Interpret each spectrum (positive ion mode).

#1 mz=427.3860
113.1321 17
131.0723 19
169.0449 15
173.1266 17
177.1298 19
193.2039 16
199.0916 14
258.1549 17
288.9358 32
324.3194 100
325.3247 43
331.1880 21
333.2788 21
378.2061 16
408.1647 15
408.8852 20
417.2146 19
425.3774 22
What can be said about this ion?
Ion formula C25H51N2O3+; adduct and structure open. This scan alone may not settle the call. Much of the strong signal is not assigned to this ion. tR 6.5 min.

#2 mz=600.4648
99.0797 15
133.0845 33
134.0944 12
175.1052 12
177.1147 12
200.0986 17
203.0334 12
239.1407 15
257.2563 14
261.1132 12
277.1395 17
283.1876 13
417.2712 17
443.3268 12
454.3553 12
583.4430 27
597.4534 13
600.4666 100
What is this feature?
Ion formula probably C30H66NO10+. tR 6.6 min.

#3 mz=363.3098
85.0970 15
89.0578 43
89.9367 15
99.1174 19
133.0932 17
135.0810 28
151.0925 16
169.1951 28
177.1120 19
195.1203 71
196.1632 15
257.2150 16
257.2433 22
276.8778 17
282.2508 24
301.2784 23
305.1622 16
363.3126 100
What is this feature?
Ion formula C20H43O5+; adduct and structure open. Much of the strong signal is not assigned to this ion. tR 6.7 min.

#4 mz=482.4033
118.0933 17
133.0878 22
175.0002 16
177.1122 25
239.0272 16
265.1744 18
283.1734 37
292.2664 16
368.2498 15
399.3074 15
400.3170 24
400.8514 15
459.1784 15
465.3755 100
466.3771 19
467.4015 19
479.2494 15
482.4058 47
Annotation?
Ion formula probably C25H56NO7+. This scan alone may not settle the call. Much of the strong signal is not assigned to this ion. tR 6.7 min.

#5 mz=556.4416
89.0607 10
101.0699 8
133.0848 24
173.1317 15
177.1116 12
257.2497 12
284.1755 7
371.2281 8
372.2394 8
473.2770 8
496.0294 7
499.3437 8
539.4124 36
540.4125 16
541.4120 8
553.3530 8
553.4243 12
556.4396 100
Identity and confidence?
Ion formula probably C28H62NO9+. tR 6.6 min.

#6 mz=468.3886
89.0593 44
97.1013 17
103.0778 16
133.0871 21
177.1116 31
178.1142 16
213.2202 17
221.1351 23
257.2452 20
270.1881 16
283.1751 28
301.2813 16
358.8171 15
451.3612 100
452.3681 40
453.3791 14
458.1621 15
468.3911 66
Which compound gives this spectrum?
Ion formula probably C24H54NO7+. (p = 0.58). tR 6.6 min.
Assigned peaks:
- m/z 97.1013 C7H13+
- m/z 213.2202 C14H29O+
- m/z 257.2452 C16H33O2+
- m/z 283.1751 C12H27O7+
- m/z 451.3612 C24H51O7+ (loss of NH3)
- m/z 468.3911 C24H54NO7+ (precursor)
Chance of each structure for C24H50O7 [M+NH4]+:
- Hexaethylene glycol monododecyl ether, CCCCCCCCCCCCOCCOCCOCCOCCOCCOCCO 0.46
- not listed 0.54

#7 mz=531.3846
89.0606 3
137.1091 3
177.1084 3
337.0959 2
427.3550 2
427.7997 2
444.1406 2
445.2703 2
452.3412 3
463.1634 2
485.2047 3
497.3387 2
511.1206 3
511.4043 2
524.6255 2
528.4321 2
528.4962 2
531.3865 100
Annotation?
Ion formula probably C27H56NaO8+. Another ion of the same compound would help confirm this. tR 6.8 min.

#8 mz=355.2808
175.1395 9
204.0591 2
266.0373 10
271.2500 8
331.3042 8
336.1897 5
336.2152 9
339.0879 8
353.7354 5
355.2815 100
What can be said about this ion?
Ion formula probably C21H39O4+. This scan alone may not settle the call. tR 6.8 min.

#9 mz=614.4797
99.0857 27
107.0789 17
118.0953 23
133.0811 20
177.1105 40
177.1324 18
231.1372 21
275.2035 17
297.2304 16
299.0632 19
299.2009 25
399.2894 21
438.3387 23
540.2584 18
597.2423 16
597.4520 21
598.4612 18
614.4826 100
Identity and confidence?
Ion formula C31H68NO10+; adduct and structure open. This scan alone may not settle the call. tR 6.6 min.

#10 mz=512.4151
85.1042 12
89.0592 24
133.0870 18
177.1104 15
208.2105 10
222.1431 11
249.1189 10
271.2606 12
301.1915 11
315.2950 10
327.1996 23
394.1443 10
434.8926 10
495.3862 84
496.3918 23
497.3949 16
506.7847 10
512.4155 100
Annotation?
Ion formula probably C26H58NO8+. This scan alone may not settle the call. (p = 0.89). tR 6.6 min.
Assigned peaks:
- m/z 89.0592 C4H9O2+
- m/z 133.0870 C6H13O3+
- m/z 177.1104 C8H17O4+
- m/z 271.2606 C17H35O2+
- m/z 327.1996 C14H31O8+
- m/z 495.3862 C26H55O8+ (loss of NH3)
- m/z 512.4155 C26H58NO8+ (precursor)
Chance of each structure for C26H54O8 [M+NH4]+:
- Dodecylheptaglycol, CCCCCCCCCCCCOCCOCCOCCOCCOCCOCCOCCO 0.41
- CCCCCCOCCOCCOCCOCCOCCOCCOCCOCCCCCC 0.03
- CCCCCCCOCCOCCOCCOCCOCCOCCOCCOCCCCC 0.03
- CCCCCCCCCCCCC(O)COCCOCCOCCOCCOCCOCCO 0.03
- not listed 0.50

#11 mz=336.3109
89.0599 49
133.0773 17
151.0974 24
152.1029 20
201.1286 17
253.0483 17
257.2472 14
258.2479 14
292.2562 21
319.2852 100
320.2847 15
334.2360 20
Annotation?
Ion formula probably C18H42NO4+. Another ion of the same compound would help confirm this. (p = 0.90). tR 6.7 min.
Assigned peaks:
- m/z 151.0974 C6H15O4+
- m/z 257.2472 C16H33O2+ (loss of C2H9NO2)
- m/z 319.2852 C18H39O4+ (loss of NH3)

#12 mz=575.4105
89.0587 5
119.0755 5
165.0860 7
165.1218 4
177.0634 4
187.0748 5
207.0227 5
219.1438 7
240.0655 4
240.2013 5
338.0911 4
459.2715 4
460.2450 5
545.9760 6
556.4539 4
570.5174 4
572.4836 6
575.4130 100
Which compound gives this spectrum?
Ion formula C29H60NaO9+; adduct and structure open. Another ion of the same compound would help confirm this. tR 6.8 min.

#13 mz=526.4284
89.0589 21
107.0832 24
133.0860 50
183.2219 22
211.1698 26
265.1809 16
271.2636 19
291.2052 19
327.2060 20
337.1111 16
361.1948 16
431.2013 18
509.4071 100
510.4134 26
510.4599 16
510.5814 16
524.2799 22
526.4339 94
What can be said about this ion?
Ion formula probably C27H60NO8+. This scan alone may not settle the call. tR 6.7 min.

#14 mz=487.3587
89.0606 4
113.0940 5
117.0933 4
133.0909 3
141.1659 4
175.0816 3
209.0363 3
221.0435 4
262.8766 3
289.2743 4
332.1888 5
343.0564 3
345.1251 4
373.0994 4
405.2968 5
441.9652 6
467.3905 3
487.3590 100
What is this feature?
Ion formula C25H52NaO7+; adduct and structure open. Another ion of the same compound would help confirm this. tR 6.7 min.

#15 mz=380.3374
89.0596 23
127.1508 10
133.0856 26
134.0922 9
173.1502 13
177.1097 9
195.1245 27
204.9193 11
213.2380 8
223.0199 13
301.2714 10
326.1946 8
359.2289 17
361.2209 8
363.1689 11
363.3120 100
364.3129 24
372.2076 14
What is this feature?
[M+NH4]+ of C20H42O5; probably 3,6,9,12-Tetraoxatetracosan-1-ol, CCCCCCCCCCCCOCCOCCOCCOCCO or a near isomer. (p = 0.79). tR 6.7 min.
Assigned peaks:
- m/z 195.1245 C8H19O5+
- m/z 301.2714 C18H37O3+ (loss of C2H9NO2)
- m/z 363.3120 C20H43O5+ (loss of NH3)
Chance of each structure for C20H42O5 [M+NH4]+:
- 3,6,9,12-Tetraoxatetracosan-1-ol, CCCCCCCCCCCCOCCOCCOCCOCCO 0.79
- not listed 0.21

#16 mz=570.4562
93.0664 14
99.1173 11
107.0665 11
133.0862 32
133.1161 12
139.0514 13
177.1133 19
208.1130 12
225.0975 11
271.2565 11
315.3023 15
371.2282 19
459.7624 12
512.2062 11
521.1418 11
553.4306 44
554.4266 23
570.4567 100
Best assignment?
Ion formula C29H64NO9+; adduct and structure open. This scan alone may not settle the call. tR 6.6 min.

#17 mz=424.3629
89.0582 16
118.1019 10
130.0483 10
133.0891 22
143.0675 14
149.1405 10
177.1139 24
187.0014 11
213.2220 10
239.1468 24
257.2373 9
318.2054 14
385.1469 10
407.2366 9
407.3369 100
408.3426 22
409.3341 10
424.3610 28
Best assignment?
Ion formula probably C22H50NO6+. (p = 0.58). tR 6.7 min.
Assigned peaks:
- m/z 213.2220 C14H29O+
- m/z 239.1468 C10H23O6+
- m/z 407.3369 C22H47O6+ (loss of NH3)
- m/z 424.3610 C22H50NO6+ (precursor)

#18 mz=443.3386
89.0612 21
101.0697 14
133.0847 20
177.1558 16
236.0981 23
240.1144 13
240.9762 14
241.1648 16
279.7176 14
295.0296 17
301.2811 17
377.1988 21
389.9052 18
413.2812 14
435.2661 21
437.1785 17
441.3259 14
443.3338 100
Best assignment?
Ion formula probably C23H48NaO6+. Another ion of the same compound would help confirm this. Much of the strong signal is not assigned to this ion. tR 6.5 min.

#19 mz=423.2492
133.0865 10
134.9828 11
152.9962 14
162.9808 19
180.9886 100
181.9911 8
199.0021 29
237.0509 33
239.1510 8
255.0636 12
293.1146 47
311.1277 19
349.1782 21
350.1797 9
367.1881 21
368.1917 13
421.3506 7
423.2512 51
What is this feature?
[M+H]+ of C20H39O7P, probably dibutyl 2-dibutoxyphosphorylbutanedioate, CCCCOC(=O)CC(C(=O)OCCCC)P(=O)(OCCCC)OCCCC. (p = 0.74). tR 6.7 min.
Assigned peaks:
- m/z 133.0865 C6H13O3+
- m/z 134.9828 C3H4O4P+
- m/z 152.9962 C3H6O5P+
- m/z 162.9808 C4H4O5P+
- m/z 180.9886 C4H6O6P+
- m/z 237.0509 C8H14O6P+
- m/z 255.0636 C8H16O7P+
- m/z 293.1146 C12H22O6P+
- m/z 311.1277 C12H24O7P+
- m/z 349.1782 C16H30O6P+ (loss of C4H10O)
- m/z 367.1881 C16H32O7P+ (loss of C4H8)
- m/z 423.2512 C20H40O7P+ (precursor)
Chance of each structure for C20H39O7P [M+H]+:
- dibutyl 2-dibutoxyphosphorylbutanedioate, CCCCOC(=O)CC(C(=O)OCCCC)P(=O)(OCCCC)OCCCC 0.74
- not listed 0.26

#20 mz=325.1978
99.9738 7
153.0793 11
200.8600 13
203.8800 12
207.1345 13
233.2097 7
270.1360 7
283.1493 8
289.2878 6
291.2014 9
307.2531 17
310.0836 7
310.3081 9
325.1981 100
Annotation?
Ion formula C16H30NaO5+; adduct and structure open. Another ion of the same compound would help confirm this. tR 6.7 min.

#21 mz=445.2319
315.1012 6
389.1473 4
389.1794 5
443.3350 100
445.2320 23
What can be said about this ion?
Ion formula probably C20H39NaO7P+. Another ion of the same compound would help confirm this. Much of the strong signal is not assigned to this ion. tR 6.8 min.

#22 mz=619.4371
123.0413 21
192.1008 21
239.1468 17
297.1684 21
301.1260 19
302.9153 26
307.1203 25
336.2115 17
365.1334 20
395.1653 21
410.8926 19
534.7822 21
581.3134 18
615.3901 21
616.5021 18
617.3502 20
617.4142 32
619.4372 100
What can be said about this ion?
Ion formula probably C31H64NaO10+. Another ion of the same compound would help confirm this. Much of the strong signal is not assigned to this ion. tR 6.5 min.

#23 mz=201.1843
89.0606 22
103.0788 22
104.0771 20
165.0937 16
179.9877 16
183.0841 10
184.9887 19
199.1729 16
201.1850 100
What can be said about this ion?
Likely formula C12H24O2 ([M+H]+, ion C12H25O2+). tR 6.3 min.

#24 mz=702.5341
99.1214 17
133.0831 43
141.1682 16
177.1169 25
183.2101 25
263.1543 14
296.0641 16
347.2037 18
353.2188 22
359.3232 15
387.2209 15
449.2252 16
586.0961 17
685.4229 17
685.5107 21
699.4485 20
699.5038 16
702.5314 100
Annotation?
Ion formula probably C35H76NO12+. This scan alone may not settle the call. tR 6.7 min.

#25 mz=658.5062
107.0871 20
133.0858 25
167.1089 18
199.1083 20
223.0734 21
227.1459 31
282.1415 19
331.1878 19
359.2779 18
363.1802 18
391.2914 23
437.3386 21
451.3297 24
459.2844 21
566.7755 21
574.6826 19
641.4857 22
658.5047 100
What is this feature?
Ion formula probably C33H72NO11+. This scan alone may not settle the call. tR 6.6 min.

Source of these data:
Organism: Homo sapiens
Mass spectrometer: maXis
Study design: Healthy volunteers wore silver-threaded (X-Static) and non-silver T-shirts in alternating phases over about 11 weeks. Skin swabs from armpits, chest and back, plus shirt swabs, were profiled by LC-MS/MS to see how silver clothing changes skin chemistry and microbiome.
Time: Week 11
Material: skin swab, armpit
Method: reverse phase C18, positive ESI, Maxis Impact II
Clinical group: healthy
Dataset: Lululemon clothes study
Tags: clothes, beauty
